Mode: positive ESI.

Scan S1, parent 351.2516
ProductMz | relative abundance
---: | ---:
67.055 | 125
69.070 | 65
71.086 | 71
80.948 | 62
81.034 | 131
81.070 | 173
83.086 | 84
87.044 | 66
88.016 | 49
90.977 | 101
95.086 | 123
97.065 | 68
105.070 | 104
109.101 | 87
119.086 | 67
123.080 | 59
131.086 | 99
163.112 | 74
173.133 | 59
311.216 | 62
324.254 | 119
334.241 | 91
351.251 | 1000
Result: Best ion formula, uncertain: C19H36NaO4+. A better scan would help confirm this. (p = 0.75). Elutes at 290 s.
Peak formulas, by exact mass: 67.055 C5H7+ | 69.070 C5H9+ | 71.086 C5H11+ | 81.034 C5H5O+ | 81.070 C6H9+ | 83.086 C6H11+ | 87.044 C4H7O2+ | 95.086 C7H11+ | 97.065 C6H9O+ | 105.070 C8H9+ | 109.101 C8H13+ | 119.086 C9H11+ | 123.080 C8H11O+ | 131.086 C10H11+ | 163.112 C11H15O+ | 173.133 C13H17+ | 351.251 C19H36NaO4+ (precursor)

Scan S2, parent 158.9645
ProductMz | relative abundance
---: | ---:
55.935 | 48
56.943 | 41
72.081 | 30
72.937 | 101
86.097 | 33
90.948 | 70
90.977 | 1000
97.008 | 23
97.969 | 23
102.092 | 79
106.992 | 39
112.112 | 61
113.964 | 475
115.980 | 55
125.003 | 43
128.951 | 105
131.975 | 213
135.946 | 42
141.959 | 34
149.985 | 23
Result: Reads as inorganic or metal-containing ion. (p = 0.80). Elutes at 291 s.

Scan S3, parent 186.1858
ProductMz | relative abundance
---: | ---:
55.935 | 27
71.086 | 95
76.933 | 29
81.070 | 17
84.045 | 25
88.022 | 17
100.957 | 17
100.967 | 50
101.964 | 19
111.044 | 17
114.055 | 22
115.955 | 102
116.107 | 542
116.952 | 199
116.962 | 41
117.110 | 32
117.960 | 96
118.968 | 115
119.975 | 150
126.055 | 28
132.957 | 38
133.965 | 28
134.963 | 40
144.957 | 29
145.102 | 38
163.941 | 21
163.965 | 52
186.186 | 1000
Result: Ion C11H24NO+, likely [M+H]+ of C11H23NO; structure open. Elutes at 291 s.

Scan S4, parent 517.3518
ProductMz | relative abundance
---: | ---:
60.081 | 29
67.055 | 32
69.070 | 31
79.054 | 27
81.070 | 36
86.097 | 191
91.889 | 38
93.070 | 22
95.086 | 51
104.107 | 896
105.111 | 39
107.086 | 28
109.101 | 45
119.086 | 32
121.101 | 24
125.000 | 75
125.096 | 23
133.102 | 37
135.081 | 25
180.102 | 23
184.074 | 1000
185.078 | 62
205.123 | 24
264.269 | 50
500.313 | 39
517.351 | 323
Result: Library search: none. Formula: undetermined. Fragments with one fitting formula: 104.107 C5H14NO+, 95.086 C7H11+, 86.097 C5H12N+. Elutes at 291 s.

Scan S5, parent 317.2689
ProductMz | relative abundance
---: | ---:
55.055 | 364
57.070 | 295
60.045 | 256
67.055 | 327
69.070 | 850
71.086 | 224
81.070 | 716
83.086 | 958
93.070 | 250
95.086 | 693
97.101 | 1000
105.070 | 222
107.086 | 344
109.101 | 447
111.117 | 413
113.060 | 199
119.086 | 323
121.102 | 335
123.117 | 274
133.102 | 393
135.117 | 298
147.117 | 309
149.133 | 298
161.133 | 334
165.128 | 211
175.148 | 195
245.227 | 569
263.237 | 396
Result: [M+H]+ of C18H36O4; probably 9,10-Dihydroxystearic acid, CCCCCCCCC(O)C(O)CCCCCCCC(=O)O or a near isomer. Likely class: Fatty Acyls. (p = 0.83). Elutes at 293 s.
Peak formulas, by exact mass: 55.055 C4H7+ | 57.070 C4H9+ | 67.055 C5H7+ | 69.070 C5H9+ | 71.086 C5H11+ | 81.070 C6H9+ | 83.086 C6H11+ | 93.070 C7H9+ | 95.086 C7H11+ | 97.101 C7H13+ | 105.070 C8H9+ | 107.086 C8H11+ | 109.101 C8H13+ | 111.117 C8H15+ | 113.060 C6H9O2+ | 119.086 C9H11+ | 121.102 C9H13+ | 123.117 C9H15+ | 133.102 C10H13+ | 135.117 C10H15+ | 147.117 C11H15+ | 149.133 C11H17+ | 161.133 C12H17+ | 165.128 C11H17O+ | 245.227 C18H29+ (H8O4 lost) | 263.237 C18H31O+ (3 H2O lost)

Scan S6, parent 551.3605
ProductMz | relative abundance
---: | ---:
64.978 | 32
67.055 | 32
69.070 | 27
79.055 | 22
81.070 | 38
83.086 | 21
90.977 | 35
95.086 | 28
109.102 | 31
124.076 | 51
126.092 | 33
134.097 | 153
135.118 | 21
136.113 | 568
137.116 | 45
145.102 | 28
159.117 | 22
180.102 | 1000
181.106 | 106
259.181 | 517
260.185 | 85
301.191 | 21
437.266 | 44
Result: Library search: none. Formula: undetermined. Fragments with one fitting formula: 136.113 C9H14N+, 134.097 C9H12N+, 124.076 C7H10NO+. Elutes at 293 s.

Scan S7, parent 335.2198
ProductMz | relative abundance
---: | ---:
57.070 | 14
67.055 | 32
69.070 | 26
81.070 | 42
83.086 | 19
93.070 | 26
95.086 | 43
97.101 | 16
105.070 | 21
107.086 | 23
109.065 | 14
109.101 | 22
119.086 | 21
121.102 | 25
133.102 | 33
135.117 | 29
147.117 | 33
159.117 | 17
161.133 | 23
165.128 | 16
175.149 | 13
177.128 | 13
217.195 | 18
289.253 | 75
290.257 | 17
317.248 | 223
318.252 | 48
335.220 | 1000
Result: Ion C18H32NaO4+, likely [M+Na]+ of C18H32O4; structure open. Elutes at 295 s.

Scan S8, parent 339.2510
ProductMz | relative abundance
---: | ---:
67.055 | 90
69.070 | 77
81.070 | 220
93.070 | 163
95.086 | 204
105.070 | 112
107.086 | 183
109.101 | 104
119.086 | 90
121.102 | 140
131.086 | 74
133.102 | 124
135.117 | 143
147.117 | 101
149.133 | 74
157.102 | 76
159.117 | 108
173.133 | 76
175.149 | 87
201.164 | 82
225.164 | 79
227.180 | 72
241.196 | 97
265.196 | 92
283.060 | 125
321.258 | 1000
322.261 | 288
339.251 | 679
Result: Ion C18H36NaO4+, likely [M+Na]+ of C18H36O4; structure open. This ion alone may not settle the call. (p = 0.89). Elutes at 295 s.
Peak formulas, by exact mass: 67.055 C5H7+ | 69.070 C5H9+ | 81.070 C6H9+ | 93.070 C7H9+ | 95.086 C7H11+ | 105.070 C8H9+ | 107.086 C8H11+ | 109.101 C8H13+ | 119.086 C9H11+ | 121.102 C9H13+ | 131.086 C10H11+ | 133.102 C10H13+ | 135.117 C10H15+ | 147.117 C11H15+ | 149.133 C11H17+ | 159.117 C12H15+ | 173.133 C13H17+ | 175.149 C13H19+ | 201.164 C15H21+ | 339.251 C18H36NaO4+ (precursor)

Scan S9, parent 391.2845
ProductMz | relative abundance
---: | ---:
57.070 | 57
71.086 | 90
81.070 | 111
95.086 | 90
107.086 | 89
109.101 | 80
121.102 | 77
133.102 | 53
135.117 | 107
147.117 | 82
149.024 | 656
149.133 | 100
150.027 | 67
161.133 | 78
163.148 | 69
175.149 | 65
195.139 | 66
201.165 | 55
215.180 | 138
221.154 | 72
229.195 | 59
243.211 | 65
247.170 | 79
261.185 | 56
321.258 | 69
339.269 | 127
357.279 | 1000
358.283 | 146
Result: The ion is C24H39O4+. Possibly formed in the source. Elutes at 295 s.

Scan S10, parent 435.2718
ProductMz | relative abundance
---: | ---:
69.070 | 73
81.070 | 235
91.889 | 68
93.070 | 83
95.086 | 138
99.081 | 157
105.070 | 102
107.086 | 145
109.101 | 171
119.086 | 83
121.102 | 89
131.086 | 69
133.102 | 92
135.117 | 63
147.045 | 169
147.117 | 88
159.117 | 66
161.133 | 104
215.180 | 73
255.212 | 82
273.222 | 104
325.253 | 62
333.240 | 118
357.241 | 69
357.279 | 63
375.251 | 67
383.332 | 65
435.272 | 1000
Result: Ion C23H40NaO6+, likely [M+Na]+ of C23H40O6; structure open. A better scan would help confirm this. (p = 0.89). Elutes at 296 s.
Peak formulas, by exact mass: 69.070 C5H9+ | 81.070 C6H9+ | 93.070 C7H9+ | 95.086 C7H11+ | 99.081 C6H11O+ | 105.070 C8H9+ | 107.086 C8H11+ | 109.101 C8H13+ | 119.086 C9H11+ | 121.102 C9H13+ | 131.086 C10H11+ | 133.102 C10H13+ | 135.117 C10H15+ | 147.045 C9H7O2+ | 147.117 C11H15+ | 159.117 C12H15+ | 161.133 C12H17+ | 215.180 C16H23+ | 273.222 C19H29O+ | 333.240 C19H34NaO3+ | 357.241 C21H34NaO3+ (C2H6O3 lost) | 375.251 C21H36NaO4+ (C2H4O2 lost) | 435.272 C23H40NaO6+ (precursor)

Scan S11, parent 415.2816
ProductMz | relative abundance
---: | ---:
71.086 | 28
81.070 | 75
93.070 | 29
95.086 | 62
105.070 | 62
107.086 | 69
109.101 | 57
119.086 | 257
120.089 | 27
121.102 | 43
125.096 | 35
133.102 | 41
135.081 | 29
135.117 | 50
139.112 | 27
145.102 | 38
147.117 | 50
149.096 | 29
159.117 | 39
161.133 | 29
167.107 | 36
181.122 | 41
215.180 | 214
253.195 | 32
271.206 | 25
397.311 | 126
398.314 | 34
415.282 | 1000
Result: Best ion formula, uncertain: C24H40NaO4+. (p = 0.76). Elutes at 297 s.
Chance of each structure for C24H40O4 [M+Na]+: Deoxycholic acid, CC(CCC(=O)O)C1CCC2C3CCC4CC(O)CCC4(C)C3CC(O)C12C, p=0.10 | ChenoDeoxyCholic acid, CC(CCC(=O)O)C1CCC2C3C(O)CC4CC(O)CCC4(C)C3CCC12C, p=0.10 | Hyodeoxycholic acid, CC(CCC(=O)O)C1CCC2C3CC(O)C4CC(O)CCC4(C)C3CCC12C, p=0.05 | CC(CCC(=O)O)C1CCC2C3CCC4CC(O)CCC4(C)C3C(O)CC12C, p=0.04 | Isodeoxycholic acid, CC(CCC(=O)O)C1CCC2C3C(O)CC4CCCCC4(C)C3CC(O)C12C, p=0.03 | none of these, p=0.68
Peak formulas, by exact mass: 71.086 C5H11+ | 81.070 C6H9+ | 93.070 C7H9+ | 95.086 C7H11+ | 105.070 C8H9+ | 107.086 C8H11+ | 109.101 C8H13+ | 119.086 C9H11+ | 121.102 C9H13+ | 125.096 C8H13O+ | 133.102 C10H13+ | 135.081 C9H11O+ | 135.117 C10H15+ | 139.112 C9H15O+ | 145.102 C11H13+ | 147.117 C11H15+ | 149.096 C10H13O+ | 159.117 C12H15+ | 161.133 C12H17+ | 167.107 C10H15O2+ | 181.122 C11H17O2+ | 215.180 C16H23+ | 271.206 C19H27O+ | 415.282 C24H40NaO4+ (precursor)

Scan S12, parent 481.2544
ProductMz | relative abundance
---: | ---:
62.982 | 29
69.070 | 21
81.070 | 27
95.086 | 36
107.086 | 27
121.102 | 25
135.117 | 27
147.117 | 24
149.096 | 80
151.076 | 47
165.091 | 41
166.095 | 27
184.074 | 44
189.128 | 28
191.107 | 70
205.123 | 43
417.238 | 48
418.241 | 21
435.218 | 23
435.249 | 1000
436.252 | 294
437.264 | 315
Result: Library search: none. Tentative formulas, best first: C24H37N2O8+, score 0.76. If right, neutral C24H36N2O8, [M+H]+. Assuming C24H37N2O8+: assigned ions: 437.264 C23H37N2O6+, 435.249 C23H35N2O6+, 417.238 C23H33N2O5+, 205.123 C13H17O2+, 191.107 C12H15O2+, 165.091 C10H13O2+, 151.076 C9H11O2+, 149.096 C10H13O+. Losses from the precursor: CO2 to 437.264, CH2O2 to 435.249. Elutes at 300 s.

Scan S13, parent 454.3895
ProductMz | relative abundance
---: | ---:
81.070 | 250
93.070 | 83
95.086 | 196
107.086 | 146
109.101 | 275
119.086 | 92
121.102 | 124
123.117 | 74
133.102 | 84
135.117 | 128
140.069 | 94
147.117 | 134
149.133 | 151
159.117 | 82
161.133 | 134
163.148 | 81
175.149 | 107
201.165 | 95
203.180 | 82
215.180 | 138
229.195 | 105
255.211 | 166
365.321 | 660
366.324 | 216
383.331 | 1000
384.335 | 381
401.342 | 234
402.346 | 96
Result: [M+NH4]+ of C27H48O4; probably 5beta-cholestane-3alpha,7alpha,12alpha,26-tetrol, CC(CO)CCCC(C)C1CCC2C3C(O)CC4CC(O)CCC4(C)C3CC(O)C12C or a near isomer. Likely class: Steroids and steroid derivatives. (p = 0.88). Elutes at 300 s.
Chance of each structure for C27H48O4 [M+NH4]+: Cholestane-3,7,12,25-tetrol, CC(CCCC(C)(C)O)C1CCC2C3C(O)CC4CC(O)CCC4(C)C3CC(O)C12C, p=0.11 | 5beta-cholestane-3alpha,7alpha,12alpha,26-tetrol, CC(CO)CCCC(C)C1CCC2C3C(O)CC4CC(O)CCC4(C)C3CC(O)C12C, p=0.08 | 5beta-cholestane-3alpha,7alpha,12alpha,24-tetrol, CC(C)C(O)CCC(C)C1CCC2C3C(O)CC4CC(O)CCC4(C)C3CC(O)C12C, p=0.05 | 5beta-Cholestane-3alpha,7alpha,12alpha,23-tetrol, CC(C)CC(O)CC(C)C1CCC2C3C(O)CC4CC(O)CCC4(C)C3CC(O)C12C, p=0.03 | none of these, p=0.73
Peak formulas, by exact mass: 81.070 C6H9+ | 93.070 C7H9+ | 95.086 C7H11+ | 107.086 C8H11+ | 109.101 C8H13+ | 119.086 C9H11+ | 121.102 C9H13+ | 123.117 C9H15+ | 133.102 C10H13+ | 135.117 C10H15+ | 147.117 C11H15+ | 149.133 C11H17+ | 159.117 C12H15+ | 161.133 C12H17+ | 163.148 C12H19+ | 175.149 C13H19+ | 201.165 C15H21+ | 203.180 C15H23+ | 215.180 C16H23+ | 229.195 C17H25+ | 365.321 C27H41+ (H11NO4 lost) | 383.331 C27H43O+ (H9NO3 lost) | 401.342 C27H45O2+ (2 H2O + NH3 lost)

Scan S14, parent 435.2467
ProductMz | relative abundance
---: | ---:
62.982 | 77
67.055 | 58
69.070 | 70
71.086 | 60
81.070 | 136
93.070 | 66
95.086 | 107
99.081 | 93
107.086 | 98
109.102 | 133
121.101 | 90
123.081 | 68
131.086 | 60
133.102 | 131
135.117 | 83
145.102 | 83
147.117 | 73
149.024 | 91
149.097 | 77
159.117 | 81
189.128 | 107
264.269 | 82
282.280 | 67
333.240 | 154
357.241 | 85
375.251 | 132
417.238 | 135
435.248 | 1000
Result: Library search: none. Tentative formulas, best first: C21H36N2NaO6+, score 0.66. If right, neutral C21H36N2O6, [M+Na]+. Assuming C21H36N2NaO6+: main product ions: 417.238 C21H34N2NaO5+, 282.280 C18H36NO+, 264.269 C18H34N+, 189.128 C13H17O+, 159.117 C12H15+, 149.097 C10H13O+, 149.024 C8H5O3+, 147.117 C11H15+, 145.102 C11H13+, 135.117 C10H15+, 133.102 C10H13+, 131.086 C10H11+, 123.081 C8H11O+, 121.101 C9H13+, 109.102 C8H13+, 107.086 C8H11+, 99.081 C6H11O+, 95.086 C7H11+, 93.070 C7H9+, 81.070 C6H9+, 71.086 C5H11+, 69.070 C5H9+, 67.055 C5H7+. Elutes at 300 s.

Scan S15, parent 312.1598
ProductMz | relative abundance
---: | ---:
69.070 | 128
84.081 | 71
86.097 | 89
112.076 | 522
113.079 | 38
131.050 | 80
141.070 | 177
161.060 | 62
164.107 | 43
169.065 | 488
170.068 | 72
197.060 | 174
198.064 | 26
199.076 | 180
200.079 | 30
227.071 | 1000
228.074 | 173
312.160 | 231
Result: [M+H]+ of C19H21NO3, probably Piperettine, O=C(C=CC=CC=Cc1ccc2c(c1)OCO2)N1CCCCC1. Likely class: Benzodioxoles. (p = 0.72). Elutes at 300 s.
Chance of each structure for C19H21NO3 [M+H]+: Piperettine, O=C(C=CC=CC=Cc1ccc2c(c1)OCO2)N1CCCCC1, p=0.72 | none of these, p=0.28
Peak formulas, by exact mass: 69.070 C5H9+ | 84.081 C5H10N+ tetrahydropyridinium (piperidine type) | 86.097 C5H12N+ (piece *N1CCCCC1) | 112.076 C6H10NO+ (piece *C(=O)N1CCCCC1) | 131.050 C9H7O+ | 141.070 C11H9+ | 161.060 C10H9O2+ | 164.107 C10H14NO+ (piece *C=CC=CC(=O)N1CCCCC1) | 169.065 C12H9O+ | 197.060 C13H9O2+ | 199.076 C13H11O2+ (piece *C=CC=CC=Cc1ccc2c(c1)OCO2) | 227.071 C14H11O3+ (piece *C(=O)C=CC=CC=Cc1ccc2c(c1)OCO2) | 312.160 C19H22NO3+ (precursor)

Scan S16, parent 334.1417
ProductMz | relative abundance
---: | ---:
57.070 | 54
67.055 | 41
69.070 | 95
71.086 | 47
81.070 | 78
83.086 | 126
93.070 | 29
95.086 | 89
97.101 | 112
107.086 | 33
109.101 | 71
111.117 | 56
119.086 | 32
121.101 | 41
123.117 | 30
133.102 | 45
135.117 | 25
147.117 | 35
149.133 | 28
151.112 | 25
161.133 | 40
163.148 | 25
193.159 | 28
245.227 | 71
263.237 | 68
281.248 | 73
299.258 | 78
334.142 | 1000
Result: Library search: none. Formula: undetermined. Fragments with one fitting formula: 163.148 C12H19+, 161.133 C12H17+, 151.112 C10H15O+, 149.133 C11H17+, 147.117 C11H15+, 135.117 C10H15+, 133.102 C10H13+, 123.117 C9H15+, 121.101 C9H13+, 119.086 C9H11+, 111.117 C8H15+, 109.101 C8H13+, 107.086 C8H11+, 97.101 C7H13+, 95.086 C7H11+, 93.070 C7H9+, 83.086 C6H11+, 81.070 C6H9+, 71.086 C5H11+, 69.070 C5H9+, 67.055 C5H7+, 57.070 C4H9+. Elutes at 301 s.

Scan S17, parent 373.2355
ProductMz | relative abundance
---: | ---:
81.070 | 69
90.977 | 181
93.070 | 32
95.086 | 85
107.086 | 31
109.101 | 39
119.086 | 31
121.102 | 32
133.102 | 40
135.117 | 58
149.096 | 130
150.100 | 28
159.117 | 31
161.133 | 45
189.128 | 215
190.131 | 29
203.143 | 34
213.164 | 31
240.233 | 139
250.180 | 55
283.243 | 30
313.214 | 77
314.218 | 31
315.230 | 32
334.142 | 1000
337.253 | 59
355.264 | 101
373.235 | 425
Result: The ion is C21H34NaO4+. A better scan would help confirm this. Some main peaks are unassigned, so the spectrum may be mixed. Elutes at 302 s.

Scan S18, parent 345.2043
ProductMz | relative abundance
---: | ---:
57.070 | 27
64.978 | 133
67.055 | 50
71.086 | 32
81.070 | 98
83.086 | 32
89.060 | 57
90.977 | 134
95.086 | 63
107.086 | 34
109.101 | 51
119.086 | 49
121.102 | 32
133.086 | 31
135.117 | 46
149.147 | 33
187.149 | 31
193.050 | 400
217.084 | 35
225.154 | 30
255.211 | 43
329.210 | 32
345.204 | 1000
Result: Best ion formula, uncertain: C19H30NaO4+. Elutes at 302 s.

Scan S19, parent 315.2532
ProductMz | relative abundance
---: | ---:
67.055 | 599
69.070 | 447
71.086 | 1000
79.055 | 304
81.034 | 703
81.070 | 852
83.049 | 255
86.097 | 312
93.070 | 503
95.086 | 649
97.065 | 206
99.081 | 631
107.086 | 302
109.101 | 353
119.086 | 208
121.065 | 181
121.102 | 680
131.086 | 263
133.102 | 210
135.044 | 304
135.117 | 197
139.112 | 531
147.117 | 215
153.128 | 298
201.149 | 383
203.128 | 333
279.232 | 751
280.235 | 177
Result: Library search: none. Formula: undetermined. Losses from the precursor: 2 H2O to 279.232. Fragments with one fitting formula: 153.128 C10H17O+, 139.112 C9H15O+, 109.101 C8H13+, 107.086 C8H11+, 99.081 C6H11O+, 97.065 C6H9O+, 95.086 C7H11+, 93.070 C7H9+, 86.097 C5H12N+, 83.049 C5H7O+, 81.070 C6H9+, 81.034 C5H5O+, 79.055 C6H7+, 71.086 C5H11+, 69.070 C5H9+, 67.055 C5H7+. Elutes at 304 s.

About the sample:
Species: Homo sapiens
Mass spectrometer: Q Exactive
Preparation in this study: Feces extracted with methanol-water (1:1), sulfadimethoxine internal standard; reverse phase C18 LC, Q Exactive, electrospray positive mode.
Material: feces
Extract: methanol-water (1:1)
Material form: lyophilized
Method: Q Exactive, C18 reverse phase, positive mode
Treatment: vegan diet
Project: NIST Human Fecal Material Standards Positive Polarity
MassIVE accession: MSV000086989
